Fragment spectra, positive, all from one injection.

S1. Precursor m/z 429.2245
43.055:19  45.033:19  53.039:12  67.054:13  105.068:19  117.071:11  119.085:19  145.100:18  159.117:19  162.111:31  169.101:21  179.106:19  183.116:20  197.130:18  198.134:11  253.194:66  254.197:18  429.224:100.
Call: Ion formula probably C25H33O6+. Retention 9.3 min. CE 20.

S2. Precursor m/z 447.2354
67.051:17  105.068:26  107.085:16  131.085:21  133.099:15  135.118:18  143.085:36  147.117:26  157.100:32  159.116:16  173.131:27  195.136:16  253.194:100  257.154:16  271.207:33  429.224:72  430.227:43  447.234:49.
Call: Ion formula probably C25H35O7+. Likely class: Steroids and steroid derivatives. (p = 0.89). Retention 9.3 min. CE 20.
Assigned peaks: 105.068 C8H9+; 107.085 C8H11+; 131.085 C10H11+; 143.085 C11H11+; 147.117 C11H15+; 157.100 C12H13+; 159.116 C12H15+; 173.131 C13H17+; 195.136 C12H19O2+; 253.194 C19H25+; 257.154 C17H21O2+; 429.224 C25H33O6+ (H2O lost); 447.234 C25H35O7+ (precursor)

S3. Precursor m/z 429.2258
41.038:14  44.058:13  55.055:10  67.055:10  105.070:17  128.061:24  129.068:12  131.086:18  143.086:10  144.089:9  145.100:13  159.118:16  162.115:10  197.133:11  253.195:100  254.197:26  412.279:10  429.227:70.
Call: Ion formula probably C25H33O6+. (p = 0.78). Retention 9.4 min. CE 20.
Assigned peaks: 41.038 C3H5+; 55.055 C4H7+; 105.070 C8H9+; 128.061 C10H8+•; 131.086 C10H11+; 145.100 C11H13+; 253.195 C19H25+; 429.227 C25H33O6+ (precursor)

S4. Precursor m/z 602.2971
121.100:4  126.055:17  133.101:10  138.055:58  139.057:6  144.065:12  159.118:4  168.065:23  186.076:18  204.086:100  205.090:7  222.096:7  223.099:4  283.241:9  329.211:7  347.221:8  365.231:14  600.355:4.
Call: Ion formula probably C29H48NO10S+. (p = 0.61). Retention 9.4 min. CE 20.
Assigned peaks: 126.055 C6H8NO2+; 133.101 C10H13+; 138.055 C7H8NO2+; 144.065 C6H10NO3+; 168.065 C8H10NO3+; 186.076 C8H12NO4+; 204.086 C8H14NO5+; 222.096 C8H16NO6+; 223.099 C9H19O4S+; 283.241 C21H31+; 329.211 C21H29O3+; 347.221 C21H31O4+; 365.231 C21H33O5+

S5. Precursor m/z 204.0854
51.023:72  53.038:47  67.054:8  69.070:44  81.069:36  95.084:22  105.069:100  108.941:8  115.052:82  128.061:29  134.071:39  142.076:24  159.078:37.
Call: Fragments with one fitting formula: 134.071 C7H8N3+, 67.054 C5H7+, 53.038 C4H5+, 51.023 C4H3+. Retention 9.4 min. CE 20.

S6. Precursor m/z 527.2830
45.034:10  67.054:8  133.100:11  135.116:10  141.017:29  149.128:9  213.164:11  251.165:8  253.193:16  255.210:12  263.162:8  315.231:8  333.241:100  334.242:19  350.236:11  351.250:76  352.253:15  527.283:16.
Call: Ion formula probably C27H43O10+. (p = 0.54). Retention 9.4 min. CE 20.
Structure candidates for C27H42O10 [M+H]+, most likely first: CC12CC(=O)C3C(CCC4CC(OC5OC(C(=O)O)C(O)C(O)C5O)CCC43C)C1CCC2C(O)CO: 0.30; other: 0.70
Assigned peaks: 45.034 C2H5O+; 67.054 C5H7+; 133.100 C10H13+; 135.116 C10H15+; 141.017 C6H5O4+; 213.164 C16H21+; 253.193 C19H25+; 255.210 C19H27+; 315.231 C21H31O2+; 333.241 C21H33O3+; 351.250 C21H35O4+; 527.283 C27H43O10+ (precursor)

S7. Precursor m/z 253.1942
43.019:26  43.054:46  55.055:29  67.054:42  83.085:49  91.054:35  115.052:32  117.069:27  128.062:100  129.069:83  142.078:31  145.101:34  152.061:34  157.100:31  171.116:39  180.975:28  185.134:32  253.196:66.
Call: Fragments with one fitting formula: 171.116 C13H15+, 145.101 C11H13+, 129.069 C10H9+, 117.069 C9H9+, 91.054 C7H7+, 67.054 C5H7+, 55.055 C4H7+, 43.054 C3H7+. Often a marker: 91.054 (benzyl or tropylium); isomers are possible. Retention 9.4 min. CE 20.

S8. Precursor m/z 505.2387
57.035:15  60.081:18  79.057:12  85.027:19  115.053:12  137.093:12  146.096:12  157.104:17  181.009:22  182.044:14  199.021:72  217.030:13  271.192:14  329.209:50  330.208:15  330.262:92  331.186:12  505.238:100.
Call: Ion formula probably C25H38NaO9+. A better scan would help confirm this. Retention 9.4 min. CE 20.

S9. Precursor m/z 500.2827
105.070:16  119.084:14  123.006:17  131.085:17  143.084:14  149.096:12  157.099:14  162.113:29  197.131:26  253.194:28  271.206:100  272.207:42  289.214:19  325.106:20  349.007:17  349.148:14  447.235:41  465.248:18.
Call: Ion formula probably C25H42NO9+. (p = 0.57). Retention 9.4 min. CE 20.
Structure candidates for C25H38O9 [M+NH4]+, most likely first: 11-beta-hydroxyandrosterone-3-glucuronide, CC12CC(O)C3C(CCC4CC(OC5OC(C(=O)O)C(O)C(O)C5O)CCC43C)C1CCC2=O: 0.31; CC12CCC3C(CCC4CC(OC5OC(C(=O)O)C(O)C(O)C5O)CC(O)C43C)C1CCC2=O: 0.04; CC12CC(O)C3C(CCC4CC(OC(=O)C(O)C(O)C(O)C(O)C=O)CCC43C)C1CCC2=O: 0.03; other: 0.62
Assigned peaks: 105.070 C8H9+; 119.084 C9H11+; 131.085 C10H11+; 149.096 C10H13O+; 197.131 C15H17+; 253.194 C19H25+; 271.206 C19H27O+; 289.214 C19H29O2+; 349.148 C15H25O9+; 447.235 C25H35O7+ (2 H2O + NH3 lost); 465.248 C25H37O8+ (H2O + NH3 lost)

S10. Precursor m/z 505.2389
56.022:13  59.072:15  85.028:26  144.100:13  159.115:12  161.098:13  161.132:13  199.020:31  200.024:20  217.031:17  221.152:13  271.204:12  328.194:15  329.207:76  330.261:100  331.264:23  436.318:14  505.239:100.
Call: Ion formula probably C25H38NaO9+. (p = 0.74). Retention 9.4 min. CE 20.
Assigned peaks: 85.028 C4H5O2+; 159.115 C12H15+; 161.132 C12H17+; 199.020 C6H8NaO6+; 217.031 C6H10NaO7+; 221.152 C14H21O2+; 271.204 C19H27O+; 329.207 C19H30NaO3+; 505.239 C25H38NaO9+ (precursor)

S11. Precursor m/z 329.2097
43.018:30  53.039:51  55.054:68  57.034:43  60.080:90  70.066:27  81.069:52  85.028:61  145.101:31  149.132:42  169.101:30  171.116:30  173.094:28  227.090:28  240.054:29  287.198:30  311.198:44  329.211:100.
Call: Fragments with one fitting formula: 171.116 C13H15+, 169.101 C13H13+, 149.132 C11H17+, 145.101 C11H13+, 85.028 C4H5O2+, 81.069 C6H9+, 60.080 C3H10N+, 57.034 C3H5O+, 55.054 C4H7+, 53.039 C4H5+, 43.018 C2H3O+. Often a marker: 85.028 (the acylcarnitine marker); isomers are possible. Retention 9.4 min. CE 20.

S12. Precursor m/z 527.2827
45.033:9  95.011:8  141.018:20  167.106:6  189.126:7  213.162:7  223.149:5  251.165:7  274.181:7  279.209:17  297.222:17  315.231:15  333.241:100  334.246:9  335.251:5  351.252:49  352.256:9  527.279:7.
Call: Ion formula probably C27H43O10+. (p = 0.59). Retention 9.4 min. CE 20.
Structure candidates for C27H42O10 [M+H]+, most likely first: CC12CC(=O)C3C(CCC4CC(OC5OC(C(=O)O)C(O)C(O)C5O)CCC43C)C1CCC2C(O)CO: 0.20; other: 0.80
Assigned peaks: 45.033 C2H5O+; 141.018 C6H5O4+; 167.106 C10H15O2+; 189.126 C13H17O+; 279.209 C21H27+; 315.231 C21H31O2+; 333.241 C21H33O3+; 351.252 C21H35O4+; 527.279 C27H43O10+ (precursor)

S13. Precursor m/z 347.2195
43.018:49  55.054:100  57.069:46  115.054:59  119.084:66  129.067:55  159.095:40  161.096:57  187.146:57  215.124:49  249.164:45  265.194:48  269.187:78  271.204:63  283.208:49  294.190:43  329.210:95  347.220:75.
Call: Ion formula probably C21H31O4+. Retention 9.4 min. CE 20.

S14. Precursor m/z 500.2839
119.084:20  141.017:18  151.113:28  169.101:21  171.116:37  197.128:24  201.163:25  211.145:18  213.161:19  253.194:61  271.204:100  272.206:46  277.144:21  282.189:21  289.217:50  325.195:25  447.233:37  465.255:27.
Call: Ion formula probably C25H42NO9+. (p = 0.57). Retention 9.4 min. CE 20.
Assigned peaks: 119.084 C9H11+; 141.017 C6H5O4+; 169.101 C13H13+; 171.116 C13H15+; 201.163 C15H21+; 253.194 C19H25+; 271.204 C19H27O+; 282.189 C12H28NO6+

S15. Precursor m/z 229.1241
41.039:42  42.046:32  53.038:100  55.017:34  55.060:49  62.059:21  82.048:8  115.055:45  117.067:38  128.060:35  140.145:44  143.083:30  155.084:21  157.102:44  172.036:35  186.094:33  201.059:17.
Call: Fragments with one fitting formula: 55.017 C3H3O+, 53.038 C4H5+. Retention 9.4 min. CE 20.

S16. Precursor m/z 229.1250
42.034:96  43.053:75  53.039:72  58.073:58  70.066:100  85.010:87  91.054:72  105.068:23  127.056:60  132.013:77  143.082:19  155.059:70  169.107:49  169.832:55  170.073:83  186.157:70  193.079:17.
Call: Fragments with one fitting formula: 43.053 C3H7+. Retention 9.4 min. CE 20.

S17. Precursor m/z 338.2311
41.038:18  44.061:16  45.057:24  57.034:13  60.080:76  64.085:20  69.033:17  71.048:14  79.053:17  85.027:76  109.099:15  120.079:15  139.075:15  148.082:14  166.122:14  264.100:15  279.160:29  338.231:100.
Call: Ion formula probably C19H32NO4+. (p = 0.82). Retention 9.4 min. CE 20.
Assigned peaks: 41.038 C3H5+; 60.080 C3H10N+; 69.033 C4H5O+; 71.048 C4H7O+; 85.027 C4H5O2+; 139.075 C8H11O2+; 166.122 C10H16NO+; 338.231 C19H32NO4+ (precursor)

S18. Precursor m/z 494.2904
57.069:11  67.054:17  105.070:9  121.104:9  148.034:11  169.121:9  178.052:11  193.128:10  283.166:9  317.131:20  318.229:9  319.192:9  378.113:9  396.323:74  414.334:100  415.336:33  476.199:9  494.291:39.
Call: Mass differences fit SO3 to 414.334. Fragments with one fitting formula: 67.054 C5H7+. Retention 9.4 min. CE 20.

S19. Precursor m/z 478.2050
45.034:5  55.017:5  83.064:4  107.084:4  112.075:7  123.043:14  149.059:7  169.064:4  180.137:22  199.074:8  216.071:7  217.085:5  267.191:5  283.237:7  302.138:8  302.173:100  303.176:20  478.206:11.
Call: Likely formula C24H31NO9 ([M+H]+, ion C24H32NO9+). (p = 0.83). Retention 9.4 min. CE 20.
Assigned peaks: 55.017 C3H3O+; 112.075 C6H10NO+; 123.043 C7H7O2+; 149.059 C9H9O2+; 169.064 C12H9O+; 180.137 C11H18NO+; 199.074 C13H11O2+; 216.071 C5H14NO8+; 217.085 C13H13O3+; 302.138 C17H20NO4+; 302.173 C18H24NO3+; 478.206 C24H32NO9+ (precursor)

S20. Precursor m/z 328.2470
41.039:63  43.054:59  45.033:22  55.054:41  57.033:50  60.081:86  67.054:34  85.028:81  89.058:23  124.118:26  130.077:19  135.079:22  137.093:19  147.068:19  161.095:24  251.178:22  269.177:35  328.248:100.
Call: Likely the lipid CAR 11:1 (C18H33NO4, [M+H]+). (p = 0.73). Retention 9.4 min. CE 20.
Assigned peaks: 41.039 C3H5+; 43.054 C3H7+; 45.033 C2H5O+; 55.054 C4H7+; 57.033 C3H5O+; 60.081 C3H10N+; 67.054 C5H7+; 85.028 C4H5O2+; 130.077 C10H10+•; 161.095 C11H13O+; 328.248 C18H34NO4+ (precursor)

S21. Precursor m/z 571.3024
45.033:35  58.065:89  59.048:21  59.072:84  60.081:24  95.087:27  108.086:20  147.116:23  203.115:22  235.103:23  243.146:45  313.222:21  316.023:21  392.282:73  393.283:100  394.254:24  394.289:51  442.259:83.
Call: Mass differences fit C5H7NO3 to 442.259. Fragments with one fitting formula: 147.116 C11H15+, 60.081 C3H10N+, 58.065 C3H8N+, 45.033 C2H5O+. Retention 9.4 min. CE 20.

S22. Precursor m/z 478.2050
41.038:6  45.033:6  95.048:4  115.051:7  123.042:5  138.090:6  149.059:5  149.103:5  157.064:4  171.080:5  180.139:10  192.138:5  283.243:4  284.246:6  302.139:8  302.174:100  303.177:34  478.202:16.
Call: Ion formula probably C24H32NO9+. (p = 0.54). Retention 9.4 min. CE 20.
Assigned peaks: 41.038 C3H5+; 45.033 C2H5O+; 95.048 C6H7O+; 149.059 C9H9O2+; 157.064 C11H9O+; 171.080 C12H11O+; 192.138 C12H18NO+; 302.139 C17H20NO4+; 302.174 C18H24NO3+; 478.202 C24H32NO9+ (precursor)

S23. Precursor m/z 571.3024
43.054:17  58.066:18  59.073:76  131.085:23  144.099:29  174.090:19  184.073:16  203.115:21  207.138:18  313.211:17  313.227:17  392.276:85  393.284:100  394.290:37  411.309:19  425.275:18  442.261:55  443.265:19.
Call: Mass differences fit C5H7NO3 to 442.261. Fragments with one fitting formula: 131.085 C10H11+, 58.066 C3H8N+, 43.054 C3H7+. Retention 9.4 min. CE 20.

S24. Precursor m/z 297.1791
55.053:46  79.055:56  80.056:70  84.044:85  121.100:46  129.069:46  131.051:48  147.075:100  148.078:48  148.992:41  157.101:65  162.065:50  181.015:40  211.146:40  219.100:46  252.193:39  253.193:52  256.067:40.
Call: Ion formula probably C15H25N2O4+. This spectrum alone may not be enough to confirm it. Retention 9.4 min. CE 20.

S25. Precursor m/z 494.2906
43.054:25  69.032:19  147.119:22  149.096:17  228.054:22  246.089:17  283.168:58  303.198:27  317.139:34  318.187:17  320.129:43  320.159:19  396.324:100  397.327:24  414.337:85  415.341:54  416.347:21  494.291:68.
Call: Fragments with one fitting formula: 149.096 C10H13O+, 43.054 C3H7+. Retention 9.4 min. CE 20.

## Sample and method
Species: Homo sapiens
Instrument: Bruker TIMS tof MS
Material: urine
Extract: FASP residue (concentrate)
Run details: chromatography: Reversed phase; Bruker Intensity Solo 1.8 C18-2 (2.1 × 100 mm 1.8 μm 90 Å)
Project: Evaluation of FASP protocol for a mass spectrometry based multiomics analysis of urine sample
